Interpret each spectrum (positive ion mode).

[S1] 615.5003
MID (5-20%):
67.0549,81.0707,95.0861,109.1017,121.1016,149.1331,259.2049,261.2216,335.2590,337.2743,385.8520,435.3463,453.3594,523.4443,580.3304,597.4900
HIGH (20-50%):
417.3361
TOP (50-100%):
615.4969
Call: Best ion formula, uncertain: C39H67O5+. Eluted at 6.6 min.
Fragment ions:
67.0549 C5H7+
81.0707 C6H9+
95.0861 C7H11+
109.1017 C8H13+
121.1016 C9H13+
149.1331 C11H17+
261.2216 C18H29O+
335.2590 C21H35O3+
337.2743 C21H37O3+
417.3361 C27H45O3+
435.3463 C27H47O4+
453.3594 C27H49O5+
597.4900 C39H65O4+ loss of H2O
615.4969 C39H67O5+ precursor

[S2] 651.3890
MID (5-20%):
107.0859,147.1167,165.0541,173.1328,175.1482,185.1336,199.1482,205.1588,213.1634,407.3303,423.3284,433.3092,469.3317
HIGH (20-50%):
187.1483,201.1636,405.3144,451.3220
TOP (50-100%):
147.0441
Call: Best ion formula, uncertain: C39H55O8+. This scan alone may not settle the call. Eluted at 7.6 min.
Fragment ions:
107.0859 C8H11+
147.0441 C9H7O2+
147.1167 C11H15+
165.0541 C9H9O3+
173.1328 C13H17+
175.1482 C13H19+
185.1336 C14H17+
187.1483 C14H19+
199.1482 C15H19+
201.1636 C15H21+
205.1588 C14H21O+
213.1634 C16H21+
405.3144 C29H41O+
407.3303 C29H43O+
433.3092 C30H41O2+
451.3220 C30H43O3+
469.3317 C30H45O4+

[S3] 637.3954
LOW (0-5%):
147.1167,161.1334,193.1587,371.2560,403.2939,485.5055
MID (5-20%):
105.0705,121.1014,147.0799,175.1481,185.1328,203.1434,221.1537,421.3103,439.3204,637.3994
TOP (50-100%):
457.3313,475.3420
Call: C35H57O10+; most likely C35H56O10 as [M+H]+. No structure assigned. Eluted at 6.1 min.
Possible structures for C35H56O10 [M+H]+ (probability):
0.14 CC1(C)CCC2C(=O)CC3(C)C(=CCC4C5(C)CC(O)C(OC6OC(CO)C(O)C(O)C6O)C(CO)(CO)C5CCC43C)C2C1
0.86 none of these
Fragment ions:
105.0705 C8H9+
121.1014 C9H13+
147.0799 C10H11O+
161.1334 C12H17+
175.1481 C13H19+
185.1328 C14H17+
193.1587 C13H21O+
203.1434 C14H19O+
221.1537 C14H21O2+
439.3204 C29H43O3+
457.3313 C29H45O4+
475.3420 C29H47O5+
637.3994 C35H57O10+ precursor

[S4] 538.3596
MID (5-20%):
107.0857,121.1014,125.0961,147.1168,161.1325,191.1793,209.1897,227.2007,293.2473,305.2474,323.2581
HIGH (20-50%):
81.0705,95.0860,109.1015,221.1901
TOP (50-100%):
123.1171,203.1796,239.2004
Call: C26H52NO10+; most likely C26H48O10 as [M+NH4]+. No structure assigned. Eluted at 6.1 min.
Fragment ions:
81.0705 C6H9+
95.0860 C7H11+
107.0857 C8H11+
109.1015 C8H13+
121.1014 C9H13+
123.1171 C9H15+
125.0961 C8H13O+
147.1168 C11H15+
161.1325 C12H17+
191.1793 C14H23+
203.1796 C15H23+
209.1897 C14H25O+
221.1901 C15H25O+
227.2007 C14H27O2+
239.2004 C15H27O2+
293.2473 C19H33O2+

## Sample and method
Species: Synsepalum dulcificum
Instrument: Orbitrap Fusion
Material: leaf
Setting: botanical garden, adult live plants
Title: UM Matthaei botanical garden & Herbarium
Tags: Plant peptides
